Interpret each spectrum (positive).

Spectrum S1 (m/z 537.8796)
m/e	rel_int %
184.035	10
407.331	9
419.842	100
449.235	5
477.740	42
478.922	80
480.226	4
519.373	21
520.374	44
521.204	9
Reads as inorganic or metal-containing ion. This scan alone may not settle the call. Observed at 10.0 min.

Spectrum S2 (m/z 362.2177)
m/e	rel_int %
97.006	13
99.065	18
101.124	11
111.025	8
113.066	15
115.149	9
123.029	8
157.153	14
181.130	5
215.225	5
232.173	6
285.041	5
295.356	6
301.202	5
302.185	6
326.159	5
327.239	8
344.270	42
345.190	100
Ion formula C17H32NO7+; adduct and structure open. This scan alone may not settle the call. Observed at 10.3 min.

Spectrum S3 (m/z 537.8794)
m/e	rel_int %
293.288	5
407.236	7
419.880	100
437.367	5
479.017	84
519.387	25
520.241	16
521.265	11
Reads as inorganic or metal-containing ion. This scan alone may not settle the call. Observed at 11.0 min.

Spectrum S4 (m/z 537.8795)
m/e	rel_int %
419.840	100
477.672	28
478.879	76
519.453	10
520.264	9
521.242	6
Reads as inorganic or metal-containing ion. This scan alone may not settle the call. Observed at 10.7 min.

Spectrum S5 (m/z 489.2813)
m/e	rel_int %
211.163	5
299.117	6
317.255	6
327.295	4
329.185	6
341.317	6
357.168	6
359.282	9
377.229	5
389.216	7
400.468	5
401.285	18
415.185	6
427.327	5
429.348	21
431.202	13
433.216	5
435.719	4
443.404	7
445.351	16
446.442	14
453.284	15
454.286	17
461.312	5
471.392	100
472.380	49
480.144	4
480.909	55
Tentative composition C26H42NaO7+. This scan alone may not settle the call. Observed at 10.4 min.

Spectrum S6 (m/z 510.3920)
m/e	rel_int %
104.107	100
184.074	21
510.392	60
Assigned ions: 184.074 C5H15NO4P+, 104.107 C5H14NO+. Likely the lipid LPC O-18:0 (C26H56NO6P, [M+H]+). Observed at 10.1 min.

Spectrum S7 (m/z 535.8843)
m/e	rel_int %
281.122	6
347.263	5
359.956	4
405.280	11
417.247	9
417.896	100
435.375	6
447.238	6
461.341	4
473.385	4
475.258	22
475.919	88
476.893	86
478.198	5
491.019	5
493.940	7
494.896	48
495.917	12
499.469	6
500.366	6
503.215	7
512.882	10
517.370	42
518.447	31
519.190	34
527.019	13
Reads as inorganic or metal-containing ion. This scan alone may not settle the call. Observed at 10.5 min.

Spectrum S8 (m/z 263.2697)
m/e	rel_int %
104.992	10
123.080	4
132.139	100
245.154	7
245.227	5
Tentative composition C14H35N2O2+. Observed at 10.7 min.

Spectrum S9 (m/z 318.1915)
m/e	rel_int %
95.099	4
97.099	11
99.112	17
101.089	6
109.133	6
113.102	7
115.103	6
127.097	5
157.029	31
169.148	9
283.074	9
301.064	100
Ion formula C15H28NO6+; adduct and structure open. This scan alone may not settle the call. Some main peaks are unassigned, so the spectrum may be mixed. Observed at 10.4 min.

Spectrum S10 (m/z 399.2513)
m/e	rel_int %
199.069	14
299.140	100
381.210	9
Ion formula C18H40O7P+; adduct and structure open. This scan alone may not settle the call. Some main peaks are unassigned, so the spectrum may be mixed. Observed at 10.7 min.

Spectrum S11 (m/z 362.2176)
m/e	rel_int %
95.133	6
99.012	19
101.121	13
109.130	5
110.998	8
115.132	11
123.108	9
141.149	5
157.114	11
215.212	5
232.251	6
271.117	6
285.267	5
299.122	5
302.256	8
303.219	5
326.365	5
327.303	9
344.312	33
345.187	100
Ion formula C17H32NO7+; adduct and structure open. This scan alone may not settle the call. Observed at 10.8 min.

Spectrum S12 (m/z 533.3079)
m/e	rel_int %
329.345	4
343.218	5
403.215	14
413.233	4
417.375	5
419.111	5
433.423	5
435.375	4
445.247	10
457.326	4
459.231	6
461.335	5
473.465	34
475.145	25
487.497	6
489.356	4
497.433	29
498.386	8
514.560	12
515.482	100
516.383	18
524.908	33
Tentative composition C28H46NaO8+. This scan alone may not settle the call. Observed at 10.3 min.

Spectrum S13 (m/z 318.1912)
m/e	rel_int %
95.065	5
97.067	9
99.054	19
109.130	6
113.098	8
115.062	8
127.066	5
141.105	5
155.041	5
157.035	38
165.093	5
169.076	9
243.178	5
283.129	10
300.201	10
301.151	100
Ion formula C15H28NO6+; adduct and structure open. This scan alone may not settle the call. Observed at 11.1 min.

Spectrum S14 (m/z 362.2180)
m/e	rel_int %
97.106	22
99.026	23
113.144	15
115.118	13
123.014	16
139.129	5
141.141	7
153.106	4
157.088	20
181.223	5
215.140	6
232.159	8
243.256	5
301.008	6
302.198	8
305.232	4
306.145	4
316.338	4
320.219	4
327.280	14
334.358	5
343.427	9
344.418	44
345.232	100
Ion formula C17H32NO7+; adduct and structure open. This scan alone may not settle the call. Observed at 10.0 min.

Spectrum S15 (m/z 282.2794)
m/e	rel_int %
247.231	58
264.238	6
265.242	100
Tentative composition C18H36NO+. Observed at 10.0 min.

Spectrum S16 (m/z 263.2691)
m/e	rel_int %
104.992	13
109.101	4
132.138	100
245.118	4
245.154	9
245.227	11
Fragment formulas: 132.138 C7H18NO+, 109.101 C8H13+. Tentative composition C14H35N2O2+. Observed at 10.3 min.

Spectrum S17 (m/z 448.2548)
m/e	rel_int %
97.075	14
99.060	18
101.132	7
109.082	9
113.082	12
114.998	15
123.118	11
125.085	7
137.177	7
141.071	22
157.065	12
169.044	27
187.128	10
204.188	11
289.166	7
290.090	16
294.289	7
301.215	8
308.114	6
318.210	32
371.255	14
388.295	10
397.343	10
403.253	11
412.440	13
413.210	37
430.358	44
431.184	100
Fragments with one fitting formula: 123.118 C9H15+, 113.082 C4H9N4+, 101.132 C7H17+. Observed at 10.2 min.

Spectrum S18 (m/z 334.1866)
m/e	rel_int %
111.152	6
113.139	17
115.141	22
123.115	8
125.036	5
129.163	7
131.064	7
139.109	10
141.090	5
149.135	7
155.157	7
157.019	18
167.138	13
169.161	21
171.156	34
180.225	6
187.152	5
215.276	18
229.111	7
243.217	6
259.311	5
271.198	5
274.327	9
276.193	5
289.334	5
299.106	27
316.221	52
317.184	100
Tentative composition C15H28NO7+. This scan alone may not settle the call. Observed at 10.3 min.

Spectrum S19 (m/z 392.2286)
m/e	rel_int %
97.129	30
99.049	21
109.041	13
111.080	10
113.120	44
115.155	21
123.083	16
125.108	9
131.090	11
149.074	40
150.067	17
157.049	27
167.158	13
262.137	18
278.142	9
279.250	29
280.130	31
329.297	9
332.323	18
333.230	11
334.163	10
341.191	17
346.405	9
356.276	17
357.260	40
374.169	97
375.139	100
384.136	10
Tentative composition C18H34NO8+. This scan alone may not settle the call. Observed at 10.6 min.

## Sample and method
Organism: Homo sapiens
Acquired on: LTQ Velos ETD
Study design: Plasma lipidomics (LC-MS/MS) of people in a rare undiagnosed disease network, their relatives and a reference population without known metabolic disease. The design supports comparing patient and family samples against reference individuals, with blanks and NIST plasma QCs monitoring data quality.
Material: blood plasma
Clinical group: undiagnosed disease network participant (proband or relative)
Method: LC-MS/MS lipidomics positive mode
Data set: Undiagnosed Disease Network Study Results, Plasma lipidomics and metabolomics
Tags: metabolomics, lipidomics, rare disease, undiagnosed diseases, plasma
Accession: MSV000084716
